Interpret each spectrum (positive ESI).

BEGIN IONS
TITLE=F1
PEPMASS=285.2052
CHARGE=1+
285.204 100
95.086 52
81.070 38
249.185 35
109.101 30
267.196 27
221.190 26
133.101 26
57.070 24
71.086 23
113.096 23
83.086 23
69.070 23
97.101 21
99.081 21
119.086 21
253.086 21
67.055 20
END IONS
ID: Ion C14H30NaO4+, likely [M+Na]+ of C14H30O4; structure open. Another ion of the same compound would help confirm this. (p = 0.77). RT = 285 s.
Peak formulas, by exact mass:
m/z 57.070 C4H9+
m/z 67.055 C5H7+
m/z 69.070 C5H9+
m/z 71.086 C5H11+
m/z 81.070 C6H9+
m/z 83.086 C6H11+
m/z 95.086 C7H11+
m/z 97.101 C7H13+
m/z 99.081 C6H11O+
m/z 109.101 C8H13+
m/z 113.096 C7H13O+
m/z 119.086 C9H11+
m/z 285.204 precursor

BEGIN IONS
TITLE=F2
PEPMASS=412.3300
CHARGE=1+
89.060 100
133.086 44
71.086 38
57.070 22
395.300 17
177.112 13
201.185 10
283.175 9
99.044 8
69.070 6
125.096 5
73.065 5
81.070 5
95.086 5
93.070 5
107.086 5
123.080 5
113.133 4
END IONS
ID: Best ion formula, uncertain: C20H46NO7+. A better scan would help confirm this. (p = 0.64). RT = 287 s.
Peak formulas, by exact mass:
m/z 57.070 C4H9+
m/z 69.070 C5H9+
m/z 71.086 C5H11+
m/z 73.065 C4H9O+
m/z 81.070 C6H9+
m/z 89.060 C4H9O2+
m/z 93.070 C7H9+
m/z 95.086 C7H11+
m/z 99.044 C5H7O2+
m/z 107.086 C8H11+
m/z 113.133 C8H17+
m/z 177.112 C8H17O4+
m/z 201.185 C12H25O2+
m/z 283.175 C12H27O7+
m/z 395.300 C20H43O7+
Ranked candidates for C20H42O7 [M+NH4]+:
21% CCCCCCCCOCCOCCOCCOCCOCCOCCO
79% not listed

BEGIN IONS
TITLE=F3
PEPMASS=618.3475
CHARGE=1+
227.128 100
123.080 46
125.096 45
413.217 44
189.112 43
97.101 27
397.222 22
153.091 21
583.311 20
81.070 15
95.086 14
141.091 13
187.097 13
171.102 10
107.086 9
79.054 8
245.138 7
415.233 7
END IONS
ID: Best ion formula, uncertain: C30H52NO12+. Another ion of the same compound would help confirm this. (p = 0.86). RT = 285 s.
Peak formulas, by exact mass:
m/z 79.054 C6H7+
m/z 81.070 C6H9+
m/z 95.086 C7H11+
m/z 97.101 C7H13+
m/z 107.086 C8H11+
m/z 141.091 C8H13O2+
m/z 153.091 C9H13O2+
m/z 171.102 C9H15O3+
m/z 187.097 C9H15O4+
m/z 189.112 C9H17O4+
m/z 227.128 C12H19O4+
m/z 245.138 C12H21O5+
m/z 397.222 C21H33O7+
m/z 413.217 C21H33O8+
m/z 415.233 C21H35O8+
m/z 583.311 C30H47O11+

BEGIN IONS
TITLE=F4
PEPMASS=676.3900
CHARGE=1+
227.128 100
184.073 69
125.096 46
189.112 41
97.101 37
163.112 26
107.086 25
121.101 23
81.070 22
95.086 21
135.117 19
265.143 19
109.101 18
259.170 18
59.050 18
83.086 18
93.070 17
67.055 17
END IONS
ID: Low-mass fragments fit 135.117 C10H15+, 109.101 C8H13+, 107.086 C8H11+, 97.101 C7H13+, 95.086 C7H11+, 93.070 C7H9+, 83.086 C6H11+, 81.070 C6H9+, 67.055 C5H7+, 59.050 C3H7O+. RT = 285 s

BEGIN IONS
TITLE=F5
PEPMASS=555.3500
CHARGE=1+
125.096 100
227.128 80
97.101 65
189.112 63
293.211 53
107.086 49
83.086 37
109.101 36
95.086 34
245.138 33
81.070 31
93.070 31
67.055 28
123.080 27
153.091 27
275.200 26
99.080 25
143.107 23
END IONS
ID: Best ion formula, uncertain: C30H51O9+. (p = 0.78). RT = 284 s.
Peak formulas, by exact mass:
m/z 67.055 C5H7+
m/z 81.070 C6H9+
m/z 83.086 C6H11+
m/z 93.070 C7H9+
m/z 95.086 C7H11+
m/z 97.101 C7H13+
m/z 99.080 C6H11O+
m/z 107.086 C8H11+
m/z 109.101 C8H13+
m/z 143.107 C8H15O2+
m/z 153.091 C9H13O2+
m/z 189.112 C9H17O4+
m/z 227.128 C12H19O4+
m/z 245.138 C12H21O5+
m/z 275.200 C18H27O2+
m/z 293.211 C18H29O3+

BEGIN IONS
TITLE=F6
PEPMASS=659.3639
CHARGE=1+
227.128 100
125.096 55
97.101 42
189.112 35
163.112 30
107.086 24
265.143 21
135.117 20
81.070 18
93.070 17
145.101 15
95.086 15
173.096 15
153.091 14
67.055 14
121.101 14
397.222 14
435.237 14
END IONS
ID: Best ion formula, uncertain: C33H55O13+. Another ion of the same compound would help confirm this. (p = 0.59). RT = 284 s.
Peak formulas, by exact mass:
m/z 67.055 C5H7+
m/z 81.070 C6H9+
m/z 93.070 C7H9+
m/z 95.086 C7H11+
m/z 97.101 C7H13+
m/z 107.086 C8H11+
m/z 135.117 C10H15+
m/z 145.101 C11H13+
m/z 153.091 C9H13O2+
m/z 163.112 C11H15O+
m/z 173.096 C12H13O+
m/z 189.112 C9H17O4+
m/z 227.128 C12H19O4+
m/z 265.143 C15H21O4+
m/z 397.222 C21H33O7+
m/z 435.237 C24H35O7+

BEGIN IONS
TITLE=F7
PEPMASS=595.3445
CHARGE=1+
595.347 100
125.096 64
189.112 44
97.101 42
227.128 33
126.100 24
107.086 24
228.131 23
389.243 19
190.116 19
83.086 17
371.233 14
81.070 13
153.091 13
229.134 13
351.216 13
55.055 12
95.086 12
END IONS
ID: Low-mass fragments fit 107.086 C8H11+, 97.101 C7H13+, 95.086 C7H11+, 83.086 C6H11+, 81.070 C6H9+, 55.055 C4H7+. RT = 285 s

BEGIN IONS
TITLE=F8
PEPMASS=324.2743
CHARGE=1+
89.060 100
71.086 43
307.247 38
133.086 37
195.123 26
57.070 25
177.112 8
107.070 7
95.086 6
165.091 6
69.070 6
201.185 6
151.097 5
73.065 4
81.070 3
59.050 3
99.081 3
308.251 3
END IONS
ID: [M+NH4]+ of C16H34O5; best candidate, uncertain: CCCCCCCCOCCOCCOCCOCCO. Class: Organooxygen compounds. (p = 0.65). RT = 286 s.
Peak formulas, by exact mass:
m/z 57.070 C4H9+
m/z 69.070 C5H9+
m/z 71.086 C5H11+
m/z 73.065 C4H9O+
m/z 89.060 C4H9O2+
m/z 95.086 C7H11+
m/z 107.070 C4H11O3+
m/z 151.097 C6H15O4+
m/z 177.112 C8H17O4+
m/z 195.123 C8H19O5+
m/z 307.247 C16H35O5+
Ranked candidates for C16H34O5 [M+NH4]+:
65% CCCCCCCCOCCOCCOCCOCCO
35% not listed

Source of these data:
Source: Homo sapiens
Acquired on: Q Exactive
This injection: method: C18 positive ESI, Q Exactive; clinical group: healthy; material: vagina; extract: ethanol-water (9:1)
Study: Amerindians UrbanizationGradient
